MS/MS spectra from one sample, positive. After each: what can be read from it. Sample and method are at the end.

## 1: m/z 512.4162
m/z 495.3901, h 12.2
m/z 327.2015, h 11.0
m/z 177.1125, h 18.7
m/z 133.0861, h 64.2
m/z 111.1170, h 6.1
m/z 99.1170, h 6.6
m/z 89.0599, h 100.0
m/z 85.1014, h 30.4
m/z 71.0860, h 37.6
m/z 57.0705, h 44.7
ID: [M+NH4]+ of C26H54O8; a weak lead is Dodecylheptaglycol, CCCCCCCCCCCCOCCOCCOCCOCCOCCOCCOCCO or something close to it. Estimated probability 0.54. Eluted at 264 s.
Peaks:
57.0705 = C4H9+
71.0860 = C5H11+
85.1014 = C6H13+
89.0599 = C4H9O2+
99.1170 = C7H15+
111.1170 = C8H15+
133.0861 = C6H13O3+
177.1125 = C8H17O4+
327.2015 = C14H31O8+
495.3901 = C26H55O8+
Possible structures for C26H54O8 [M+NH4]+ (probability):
Dodecylheptaglycol, CCCCCCCCCCCCOCCOCCOCCOCCOCCOCCOCCO 54%
not listed 46%

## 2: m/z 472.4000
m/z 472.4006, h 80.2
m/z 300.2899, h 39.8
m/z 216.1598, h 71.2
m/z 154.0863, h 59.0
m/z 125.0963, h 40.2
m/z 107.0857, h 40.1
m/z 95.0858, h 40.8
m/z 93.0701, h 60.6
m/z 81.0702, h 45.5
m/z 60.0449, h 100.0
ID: Best ion formula, uncertain: C27H54NO5+. Estimated probability 0.56. Eluted at 249 s.
Peaks:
60.0449 = C2H6NO+
81.0702 = C6H9+
93.0701 = C7H9+
95.0858 = C7H11+
107.0857 = C8H11+
125.0963 = C8H13O+
154.0863 = C8H12NO2+
216.1598 = C11H22NO3+
300.2899 = C18H38NO2+
472.4006 = precursor

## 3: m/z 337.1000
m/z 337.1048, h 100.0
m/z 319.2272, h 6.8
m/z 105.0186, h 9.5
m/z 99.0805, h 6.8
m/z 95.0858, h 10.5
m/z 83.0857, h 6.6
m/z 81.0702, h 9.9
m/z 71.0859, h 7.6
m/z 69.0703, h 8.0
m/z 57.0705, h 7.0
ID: Low-mass fragments fit 105.0186 C3H5O4+, 95.0858 C7H11+, 83.0857 C6H11+, 81.0702 C6H9+, 71.0859 C5H11+, 69.0703 C5H9+, 57.0705 C4H9+. Ranked ion formulas (unconfirmed): C10H17N4O9+ (95% of fragment height). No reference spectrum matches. Eluted at 252 s.

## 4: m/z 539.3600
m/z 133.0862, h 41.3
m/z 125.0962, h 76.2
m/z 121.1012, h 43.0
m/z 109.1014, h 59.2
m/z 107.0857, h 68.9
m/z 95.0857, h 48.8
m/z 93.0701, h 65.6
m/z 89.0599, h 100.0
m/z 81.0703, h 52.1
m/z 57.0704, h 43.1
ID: Best ion formula, uncertain: C30H51O8+. A better scan would help confirm this. Estimated probability 0.85. Eluted at 249 s.
Peaks:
57.0704 = C4H9+
81.0703 = C6H9+
93.0701 = C7H9+
95.0857 = C7H11+
107.0857 = C8H11+
109.1014 = C8H13+
121.1012 = C9H13+
125.0962 = C8H13O+

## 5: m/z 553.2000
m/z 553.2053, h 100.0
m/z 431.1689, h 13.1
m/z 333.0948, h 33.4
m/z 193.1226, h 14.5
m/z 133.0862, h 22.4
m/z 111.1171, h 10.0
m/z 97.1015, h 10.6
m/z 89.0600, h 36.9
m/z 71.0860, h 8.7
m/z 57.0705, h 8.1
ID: Low-mass fragments fit 111.1171 C8H15+, 97.1015 C7H13+, 89.0600 C4H9O2+, 71.0860 C5H11+, 57.0705 C4H9+. Ranked ion formulas (unconfirmed): C20H33N4O14+ (100% of fragment height). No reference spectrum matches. Eluted at 257 s.

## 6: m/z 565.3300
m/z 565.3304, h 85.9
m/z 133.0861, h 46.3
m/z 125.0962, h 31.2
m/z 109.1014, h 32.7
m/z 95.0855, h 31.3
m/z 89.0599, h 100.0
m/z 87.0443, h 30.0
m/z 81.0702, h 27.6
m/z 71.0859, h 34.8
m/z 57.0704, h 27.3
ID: Low-mass fragments fit 109.1014 C8H13+, 95.0855 C7H11+, 89.0599 C4H9O2+, 87.0443 C4H7O2+, 81.0702 C6H9+, 71.0859 C5H11+, 57.0704 C4H9+. Ranked ion formulas (unconfirmed): C31H50O7P+ (100% of fragment height). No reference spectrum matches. Eluted at 249 s.

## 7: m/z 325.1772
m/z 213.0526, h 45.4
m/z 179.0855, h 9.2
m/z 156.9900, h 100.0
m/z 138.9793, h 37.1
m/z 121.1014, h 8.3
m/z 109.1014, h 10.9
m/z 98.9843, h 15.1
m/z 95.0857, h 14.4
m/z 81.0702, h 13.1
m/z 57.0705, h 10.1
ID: Likely formula C14H29O6P ([M+H]+, ion C14H30O6P+). Estimated probability 0.84. Eluted at 250 s.
Peaks:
57.0705 = C4H9+
81.0702 = C6H9+
95.0857 = C7H11+
98.9843 = H4O4P+
109.1014 = C8H13+
121.1014 = C9H13+
138.9793 = C2H4O5P+
156.9900 = C2H6O6P+
213.0526 = C6H14O6P+

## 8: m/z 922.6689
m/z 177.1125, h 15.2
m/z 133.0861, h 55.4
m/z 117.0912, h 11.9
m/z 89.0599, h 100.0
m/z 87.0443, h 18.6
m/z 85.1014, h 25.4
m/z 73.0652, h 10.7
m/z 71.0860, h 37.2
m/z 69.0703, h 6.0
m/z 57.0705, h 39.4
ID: [M+NH4]+ of C45H92O17; a weak lead is CCCCCCCCCCCCCOCCOCCOCCOCCOCCOCCOCCOCCOCCOCCOCCOCCOCCOCCOCCOCCO or something close to it. Estimated probability 0.51. Eluted at 269 s.
Peaks:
57.0705 = C4H9+
69.0703 = C5H9+
71.0860 = C5H11+
73.0652 = C4H9O+
85.1014 = C6H13+
87.0443 = C4H7O2+
89.0599 = C4H9O2+
117.0912 = C6H13O2+
133.0861 = C6H13O3+
177.1125 = C8H17O4+
Possible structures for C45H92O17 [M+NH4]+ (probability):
CCCCCCCCCCCCCOCCOCCOCCOCCOCCOCCOCCOCCOCCOCCOCCOCCOCCOCCOCCOCCO 33%
CC(C)CCCCCCCCCCOCCOCCOCCOCCOCCOCCOCCOCCOCCOCCOCCOCCOCCOCCOCCOCCO 9%
not listed 58%

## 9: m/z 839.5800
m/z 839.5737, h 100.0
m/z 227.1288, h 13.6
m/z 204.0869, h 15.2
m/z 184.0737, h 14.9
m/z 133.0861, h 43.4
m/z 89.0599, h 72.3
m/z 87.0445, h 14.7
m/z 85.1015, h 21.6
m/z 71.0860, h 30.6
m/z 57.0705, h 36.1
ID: Low-mass fragments fit 89.0599 C4H9O2+, 87.0445 C4H7O2+, 85.1015 C6H13+, 71.0860 C5H11+, 57.0705 C4H9+. No formula scored well. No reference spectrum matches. Eluted at 272 s.

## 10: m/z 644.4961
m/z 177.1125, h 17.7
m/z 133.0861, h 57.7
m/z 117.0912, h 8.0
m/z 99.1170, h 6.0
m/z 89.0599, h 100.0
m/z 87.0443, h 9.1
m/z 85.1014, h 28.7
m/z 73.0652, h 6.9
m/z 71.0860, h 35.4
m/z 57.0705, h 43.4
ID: [M+NH4]+ of C32H66O11; a weak lead is CCCCCCCCCCCCOCCOCCOCCOCCOCCOCCOCCOCCOCCOCCO or something close to it. Estimated probability 0.54. Eluted at 261 s.
Peaks:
57.0705 = C4H9+
71.0860 = C5H11+
73.0652 = C4H9O+
85.1014 = C6H13+
87.0443 = C4H7O2+
89.0599 = C4H9O2+
99.1170 = C7H15+
117.0912 = C6H13O2+
133.0861 = C6H13O3+
177.1125 = C8H17O4+
Possible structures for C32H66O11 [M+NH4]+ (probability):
CCCCCCCCCCCCOCCOCCOCCOCCOCCOCCOCCOCCOCCOCCO 54%
not listed 46%

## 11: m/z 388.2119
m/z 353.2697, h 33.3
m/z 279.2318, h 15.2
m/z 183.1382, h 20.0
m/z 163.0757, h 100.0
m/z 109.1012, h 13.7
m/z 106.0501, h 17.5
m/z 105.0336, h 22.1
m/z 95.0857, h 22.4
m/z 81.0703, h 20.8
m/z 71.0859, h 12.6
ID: The ion is C22H30NO5+. A better scan would help confirm this. Estimated probability 0.96. Eluted at 253 s.
Peaks:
71.0859 = C5H11+
81.0703 = C6H9+
95.0857 = C7H11+
105.0336 = C7H5O+
109.1012 = C8H13+
163.0757 = C10H11O2+
183.1382 = C11H19O2+

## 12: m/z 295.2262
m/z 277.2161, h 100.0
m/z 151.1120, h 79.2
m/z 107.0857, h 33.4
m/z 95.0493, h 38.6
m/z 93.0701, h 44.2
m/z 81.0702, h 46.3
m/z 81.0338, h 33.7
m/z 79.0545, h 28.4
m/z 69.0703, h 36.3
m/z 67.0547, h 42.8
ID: Tentatively the lipid FA 18:3;O (C18H30O3, [M+H]+). Estimated probability 0.56. Eluted at 258 s.
Peaks:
67.0547 = C5H7+
69.0703 = C5H9+
79.0545 = C6H7+
81.0338 = C5H5O+
81.0702 = C6H9+
93.0701 = C7H9+
95.0493 = C6H7O+
107.0857 = C8H11+
151.1120 = C10H15O+
277.2161 = C18H29O2+

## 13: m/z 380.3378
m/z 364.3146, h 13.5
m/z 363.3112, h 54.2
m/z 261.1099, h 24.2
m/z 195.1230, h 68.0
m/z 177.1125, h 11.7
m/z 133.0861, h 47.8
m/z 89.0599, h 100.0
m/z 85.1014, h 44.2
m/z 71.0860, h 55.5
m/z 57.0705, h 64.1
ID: Likely 3,6,9,12-Tetraoxatetracosan-1-ol, CCCCCCCCCCCCOCCOCCOCCOCCO or a close isomer (C20H42O5, [M+NH4]+). Likely class: Organooxygen compounds. Estimated probability 0.78. Eluted at 266 s.
Peaks:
57.0705 = C4H9+
71.0860 = C5H11+
85.1014 = C6H13+
195.1230 = C8H19O5+
363.3112 = C20H43O5+
Possible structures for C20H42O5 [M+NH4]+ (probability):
3,6,9,12-Tetraoxatetracosan-1-ol, CCCCCCCCCCCCOCCOCCOCCOCCO 78%
2-[2-[2-[2-(5-methylundecoxy)ethoxy]ethoxy]ethoxy]ethanol, CCCCCCC(C)CCCCOCCOCCOCCOCCO 5%
not listed 17%

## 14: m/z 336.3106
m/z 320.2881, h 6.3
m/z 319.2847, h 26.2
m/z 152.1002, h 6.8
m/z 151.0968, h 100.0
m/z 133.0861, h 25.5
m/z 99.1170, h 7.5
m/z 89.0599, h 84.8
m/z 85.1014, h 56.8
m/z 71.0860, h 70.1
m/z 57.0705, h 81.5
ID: Likely Triethylene Glycol Monododecyl Ether, CCCCCCCCCCCCOCCOCCOCCO or a close isomer (C18H38O4, [M+NH4]+). Likely class: Organooxygen compounds. Estimated probability 0.79. Eluted at 266 s.
Peaks:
57.0705 = C4H9+
71.0860 = C5H11+
85.1014 = C6H13+
99.1170 = C7H15+
151.0968 = C6H15O4+
319.2847 = C18H39O4+
Possible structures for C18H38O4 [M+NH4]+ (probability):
Triethylene Glycol Monododecyl Ether, CCCCCCCCCCCCOCCOCCOCCO 79%
2-[2-[2-(10-methylundecoxy)ethoxy]ethoxy]ethanol, CC(C)CCCCCCCCCOCCOCCOCCO 3%
not listed 18%

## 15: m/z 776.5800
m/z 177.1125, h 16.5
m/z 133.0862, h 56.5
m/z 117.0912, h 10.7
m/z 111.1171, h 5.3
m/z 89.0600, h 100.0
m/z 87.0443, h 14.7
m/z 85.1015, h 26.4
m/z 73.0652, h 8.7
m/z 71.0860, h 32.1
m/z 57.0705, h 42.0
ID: Likely formula C38H78O14 ([M+NH4]+, ion C38H82NO14+). Likely class: Organooxygen compounds. Estimated probability 0.85. Eluted at 261 s.
Peaks:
57.0705 = C4H9+
71.0860 = C5H11+
73.0652 = C4H9O+
85.1015 = C6H13+
87.0443 = C4H7O2+
89.0600 = C4H9O2+
111.1171 = C8H15+
117.0912 = C6H13O2+
133.0862 = C6H13O3+
177.1125 = C8H17O4+
Possible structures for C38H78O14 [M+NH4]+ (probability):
CCCCCCCCCCCCOCCOCCOCCOCCOCCOCCOCCOCCOCCOCCOCCOCCOCCO 30%
not listed 70%

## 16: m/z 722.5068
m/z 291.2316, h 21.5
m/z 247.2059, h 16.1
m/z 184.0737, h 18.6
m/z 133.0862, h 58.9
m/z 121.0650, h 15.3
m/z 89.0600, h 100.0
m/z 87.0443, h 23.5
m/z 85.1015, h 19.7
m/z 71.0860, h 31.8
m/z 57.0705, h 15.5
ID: [M+NH4]+ of C37H68O12; a weak lead is CCCCCCCCCc1ccc(OCCOCCOCCOCCOCCOCCOCCOCCOCCOCCOCCO)cc1 or something close to it. Likely class: Phenol ethers. Estimated probability 0.52. Eluted at 267 s.
Peaks:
57.0705 = C4H9+
71.0860 = C5H11+
85.1015 = C6H13+
87.0443 = C4H7O2+
89.0600 = C4H9O2+
121.0650 = C8H9O+
133.0862 = C6H13O3+
184.0737 = C9H12O4+•
247.2059 = C17H27O+
291.2316 = C19H31O2+
Possible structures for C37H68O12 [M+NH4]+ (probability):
CCCCCCCCCc1ccc(OCCOCCOCCOCCOCCOCCOCCOCCOCCOCCOCCO)cc1 37%
CCCCCCC(C)(C)c1ccc(OCCOCCOCCOCCOCCOCCOCCOCCOCCOCCOCCO)cc1 11%
CCC(C)CCC(CC)c1ccc(OCCOCCOCCOCCOCCOCCOCCOCCOCCOCCOCCO)cc1 6%
not listed 46%

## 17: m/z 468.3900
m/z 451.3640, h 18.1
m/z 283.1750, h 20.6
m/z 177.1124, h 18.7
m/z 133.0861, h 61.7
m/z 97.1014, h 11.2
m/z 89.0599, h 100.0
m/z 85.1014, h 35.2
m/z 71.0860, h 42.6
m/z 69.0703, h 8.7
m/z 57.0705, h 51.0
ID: [M+NH4]+ of C24H50O7; a weak lead is Hexaethylene glycol monododecyl ether, CCCCCCCCCCCCOCCOCCOCCOCCOCCOCCO or something close to it. Likely class: Organooxygen compounds. Estimated probability 0.57. Eluted at 263 s.
Peaks:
57.0705 = C4H9+
69.0703 = C5H9+
71.0860 = C5H11+
85.1014 = C6H13+
97.1014 = C7H13+
283.1750 = C12H27O7+
451.3640 = C24H51O7+
Possible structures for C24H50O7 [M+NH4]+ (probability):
Hexaethylene glycol monododecyl ether, CCCCCCCCCCCCOCCOCCOCCOCCOCCOCCO 57%
not listed 43%

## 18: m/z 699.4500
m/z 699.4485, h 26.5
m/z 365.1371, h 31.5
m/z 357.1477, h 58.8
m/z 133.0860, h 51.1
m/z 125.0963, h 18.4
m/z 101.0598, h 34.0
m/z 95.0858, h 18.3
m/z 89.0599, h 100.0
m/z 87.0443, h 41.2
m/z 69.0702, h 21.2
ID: Low-mass fragments fit 95.0858 C7H11+, 89.0599 C4H9O2+, 87.0443 C4H7O2+, 69.0702 C5H9+. Ranked ion formulas (unconfirmed): C41H63O9+ (92% of fragment height). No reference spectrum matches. Eluted at 251 s.

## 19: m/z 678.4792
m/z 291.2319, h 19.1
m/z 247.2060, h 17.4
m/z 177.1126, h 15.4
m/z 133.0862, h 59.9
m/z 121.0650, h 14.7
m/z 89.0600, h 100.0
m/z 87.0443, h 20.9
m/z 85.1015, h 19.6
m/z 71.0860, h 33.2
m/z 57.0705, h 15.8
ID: [M+NH4]+ of C35H64O11; a weak lead is CCCCCCCCCc1ccc(OCCOCCOCCOCCOCCOCCOCCOCCOCCOCCO)cc1 or something close to it. Estimated probability 0.52. Eluted at 268 s.
Peaks:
57.0705 = C4H9+
71.0860 = C5H11+
85.1015 = C6H13+
87.0443 = C4H7O2+
89.0600 = C4H9O2+
121.0650 = C8H9O+
133.0862 = C6H13O3+
177.1126 = C8H17O4+
247.2060 = C17H27O+
291.2319 = C19H31O2+
Possible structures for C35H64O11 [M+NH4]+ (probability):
CCCCCCCCCc1ccc(OCCOCCOCCOCCOCCOCCOCCOCCOCCOCCO)cc1 18%
CCCCCCC(C)(C)c1ccc(OCCOCCOCCOCCOCCOCCOCCOCCOCCOCCO)cc1 14%
CC(C)CC(C)CC(C)c1ccc(OCCOCCOCCOCCOCCOCCOCCOCCOCCOCCO)cc1 6%
not listed 62%

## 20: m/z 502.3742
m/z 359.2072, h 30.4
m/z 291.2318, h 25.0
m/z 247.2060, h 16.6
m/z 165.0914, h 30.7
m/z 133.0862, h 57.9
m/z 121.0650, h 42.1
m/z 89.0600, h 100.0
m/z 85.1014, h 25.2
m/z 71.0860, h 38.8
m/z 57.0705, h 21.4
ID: [M+NH4]+ of C27H48O7; a weak lead is CCCCCCCCCc1ccc(OCCOCCOCCOCCOCCOCCO)cc1 or something close to it. Likely class: Benzene and substituted derivatives. Estimated probability 0.51. Eluted at 272 s.
Peaks:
57.0705 = C4H9+
71.0860 = C5H11+
85.1014 = C6H13+
121.0650 = C8H9O+
165.0914 = C10H13O2+
247.2060 = C17H27O+
359.2072 = C18H31O7+
Possible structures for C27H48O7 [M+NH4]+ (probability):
CCCCCCC(C)(C)c1ccc(OCCOCCOCCOCCOCCOCCO)cc1 21%
CCCCCCCCCc1ccc(OCCOCCOCCOCCOCCOCCO)cc1 14%
not listed 65%

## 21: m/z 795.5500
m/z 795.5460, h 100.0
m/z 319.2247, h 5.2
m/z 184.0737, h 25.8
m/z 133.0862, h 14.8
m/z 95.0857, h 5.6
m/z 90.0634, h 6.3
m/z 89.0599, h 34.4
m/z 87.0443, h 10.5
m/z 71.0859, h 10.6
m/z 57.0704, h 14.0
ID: Low-mass fragments fit 95.0857 C7H11+, 89.0599 C4H9O2+, 87.0443 C4H7O2+, 71.0859 C5H11+, 57.0704 C4H9+. No formula scored well. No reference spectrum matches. Eluted at 271 s.

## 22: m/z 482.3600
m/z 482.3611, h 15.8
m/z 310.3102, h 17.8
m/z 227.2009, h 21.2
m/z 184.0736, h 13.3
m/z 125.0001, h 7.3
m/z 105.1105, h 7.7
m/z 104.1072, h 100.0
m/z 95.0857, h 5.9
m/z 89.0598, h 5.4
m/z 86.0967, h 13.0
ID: Likely formula C24H52NO6P ([M+H]+, ion C24H53NO6P+). Likely class: Glycerophospholipids. Estimated probability 0.83. Eluted at 252 s.
Peaks:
86.0967 = C5H12N+
95.0857 = C7H11+
104.1072 = C5H14NO+
125.0001 = C2H6O4P+
184.0736 = C5H15NO4P+
227.2009 = C14H27O2+
310.3102 = C20H40NO+
482.3611 = precursor

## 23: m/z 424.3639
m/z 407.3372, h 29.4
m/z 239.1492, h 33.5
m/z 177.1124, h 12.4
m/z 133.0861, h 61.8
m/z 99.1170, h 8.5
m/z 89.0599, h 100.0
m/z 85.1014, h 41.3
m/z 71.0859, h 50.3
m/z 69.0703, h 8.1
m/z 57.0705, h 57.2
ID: [M+NH4]+ of C22H46O6; a weak lead is Laureth-5, CCCCCCCCCCCCOCCOCCOCCOCCOCCO or something close to it. Likely class: Organooxygen compounds. Estimated probability 0.68. Eluted at 263 s.
Peaks:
57.0705 = C4H9+
69.0703 = C5H9+
71.0859 = C5H11+
85.1014 = C6H13+
99.1170 = C7H15+
239.1492 = C10H23O6+
407.3372 = C22H47O6+
Possible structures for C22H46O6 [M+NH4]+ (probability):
Laureth-5, CCCCCCCCCCCCOCCOCCOCCOCCOCCO 68%
CCCCCC(C)CCCCCOCCOCCOCCOCCOCCO 7%
CCCCCCCCC(C)CCOCCOCCOCCOCCOCCO 6%
CCCCCCC(C)CCCCOCCOCCOCCOCCOCCO 3%
not listed 16%

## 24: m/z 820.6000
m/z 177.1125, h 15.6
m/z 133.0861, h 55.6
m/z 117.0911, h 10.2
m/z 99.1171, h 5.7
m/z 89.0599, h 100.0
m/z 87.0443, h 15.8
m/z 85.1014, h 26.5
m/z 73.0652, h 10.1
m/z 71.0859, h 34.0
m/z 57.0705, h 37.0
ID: Likely formula C40H82O15 ([M+NH4]+, ion C40H86NO15+). Estimated probability 0.88. Eluted at 263 s.
Peaks:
57.0705 = C4H9+
71.0859 = C5H11+
73.0652 = C4H9O+
85.1014 = C6H13+
87.0443 = C4H7O2+
89.0599 = C4H9O2+
99.1171 = C7H15+
117.0911 = C6H13O2+
133.0861 = C6H13O3+
177.1125 = C8H17O4+
Possible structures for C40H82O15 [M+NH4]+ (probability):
CCCCCCCCCCCCOCCOCCOCCOCCOCCOCCOCCOCCOCCOCCOCCOCCOCCOCCO 42%
not listed 58%

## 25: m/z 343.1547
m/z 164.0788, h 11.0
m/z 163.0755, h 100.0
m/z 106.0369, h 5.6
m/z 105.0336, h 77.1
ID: [M+H]+ of C20H22O5; best candidate, uncertain: Di(propylene glycol) dibenzoate, CC(COCC(C)OC(=O)c1ccccc1)OC(=O)c1ccccc1. Estimated probability 0.61. Eluted at 251 s.
Peaks:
105.0336 = C7H5O+
163.0755 = C10H11O2+
Possible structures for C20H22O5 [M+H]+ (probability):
Di(propylene glycol) dibenzoate, CC(COCC(C)OC(=O)c1ccccc1)OC(=O)c1ccccc1 61%
2-(2-benzoyloxypropoxy)propyl benzoate, CC(COC(=O)c1ccccc1)OCC(C)OC(=O)c1ccccc1 11%
3-(3-benzoyloxypropoxy)propyl benzoate, O=C(OCCCOCCCOC(=O)c1ccccc1)c1ccccc1 10%
2-(1-benzoyloxypropan-2-yloxy)propyl benzoate, CC(COC(=O)c1ccccc1)OC(C)COC(=O)c1ccccc1 9%
not listed 9%

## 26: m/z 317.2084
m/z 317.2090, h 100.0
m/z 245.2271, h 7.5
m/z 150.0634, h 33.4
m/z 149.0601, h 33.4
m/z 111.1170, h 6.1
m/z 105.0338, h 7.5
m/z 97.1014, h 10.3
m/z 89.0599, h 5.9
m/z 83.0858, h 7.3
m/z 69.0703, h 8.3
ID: Best ion formula, uncertain: C18H30NaO3+. This ion alone may not settle the call. Estimated probability 0.84. Eluted at 263 s.
Peaks:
69.0703 = C5H9+
83.0858 = C6H11+
97.1014 = C7H13+
105.0338 = C7H5O+
111.1170 = C8H15+
149.0601 = C9H9O2+
317.2090 = precursor

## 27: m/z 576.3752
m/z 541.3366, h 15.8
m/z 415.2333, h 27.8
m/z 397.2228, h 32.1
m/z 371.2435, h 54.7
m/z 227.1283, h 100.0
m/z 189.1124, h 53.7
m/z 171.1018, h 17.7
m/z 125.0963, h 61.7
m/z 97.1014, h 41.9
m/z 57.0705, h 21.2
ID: Best ion formula, uncertain: C29H54NO10+. Eluted at 265 s.
Peaks:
57.0705 = C4H9+
97.1014 = C7H13+
125.0963 = C8H13O+
171.1018 = C9H15O3+
189.1124 = C9H17O4+
227.1283 = C12H19O4+
371.2435 = C20H35O6+
415.2333 = C21H35O8+
541.3366 = C29H49O9+

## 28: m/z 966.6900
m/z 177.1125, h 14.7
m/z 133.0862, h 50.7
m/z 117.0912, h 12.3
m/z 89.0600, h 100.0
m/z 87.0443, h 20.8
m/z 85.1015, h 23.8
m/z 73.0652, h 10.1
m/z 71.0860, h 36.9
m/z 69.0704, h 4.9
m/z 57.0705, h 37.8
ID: [M+NH4]+ of C47H96O18; a weak lead is CCCCCCCCCCCCCOCCOCCOCCOCCOCCOCCOCCOCCOCCOCCOCCOCCOCCOCCOCCOCCOCCO or something close to it. Estimated probability 0.51. Eluted at 269 s.
Peaks:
57.0705 = C4H9+
69.0704 = C5H9+
71.0860 = C5H11+
73.0652 = C4H9O+
85.1015 = C6H13+
87.0443 = C4H7O2+
89.0600 = C4H9O2+
117.0912 = C6H13O2+
133.0862 = C6H13O3+
177.1125 = C8H17O4+
Possible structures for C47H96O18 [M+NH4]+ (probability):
CCCCCCCCCCCCCOCCOCCOCCOCCOCCOCCOCCOCCOCCOCCOCCOCCOCCOCCOCCOCCOCCO 28%
CC(C)CCCCCCCCCCOCCOCCOCCOCCOCCOCCOCCOCCOCCOCCOCCOCCOCCOCCOCCOCCOCCO 15%
not listed 57%

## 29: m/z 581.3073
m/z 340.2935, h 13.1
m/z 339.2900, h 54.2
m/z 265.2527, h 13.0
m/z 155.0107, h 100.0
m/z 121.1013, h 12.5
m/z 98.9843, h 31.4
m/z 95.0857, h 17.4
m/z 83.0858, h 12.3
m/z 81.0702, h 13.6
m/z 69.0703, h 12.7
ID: Tentatively the lipid LPI 18:1 (C27H51O12P, [M+H-H2O]+). Estimated probability 0.53. Eluted at 250 s.
Peaks:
69.0703 = C5H9+
81.0702 = C6H9+
83.0858 = C6H11+
95.0857 = C7H11+
98.9843 = H4O4P+
121.1013 = C9H13+
155.0107 = C3H8O5P+
265.2527 = C18H33O+
339.2900 = C21H39O3+

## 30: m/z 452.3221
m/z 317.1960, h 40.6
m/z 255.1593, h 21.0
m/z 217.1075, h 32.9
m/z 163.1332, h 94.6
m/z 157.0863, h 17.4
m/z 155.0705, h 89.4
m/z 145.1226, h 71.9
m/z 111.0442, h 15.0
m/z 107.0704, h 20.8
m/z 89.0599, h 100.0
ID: Likely Bis[2-(2-butoxyethoxy)ethyl] hexandioate, CCCCOCCOCCOC(=O)CCCCC(=O)OCCOCCOCCCC (C22H42O8, [M+NH4]+). Estimated probability 0.71. Eluted at 253 s.
Peaks:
89.0599 = C4H9O2+
107.0704 = C4H11O3+
111.0442 = C6H7O2+
145.1226 = C8H17O2+ (piece *CCOCCOCCCC)
155.0705 = C8H11O3+
157.0863 = C8H13O3+
163.1332 = C8H19O3+ (piece *OCCOCCOCCCC)
217.1075 = C10H17O5+
Possible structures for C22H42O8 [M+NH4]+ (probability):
Bis[2-(2-butoxyethoxy)ethyl] hexandioate, CCCCOCCOCCOC(=O)CCCCC(=O)OCCOCCOCCCC 71%
bis[2-(2-butoxyethoxy)ethyl] 2-propylpropanedioate, CCCCOCCOCCOC(=O)C(CCC)C(=O)OCCOCCOCCCC 3%
not listed 26%

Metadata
Organism: Homo sapiens
Acquired on: Q Exactive
Sample metadata: extract: ethanol-water (9:1); material: feces; time: day 1; method: C18 reverse phase, positive ESI, Q Exactive
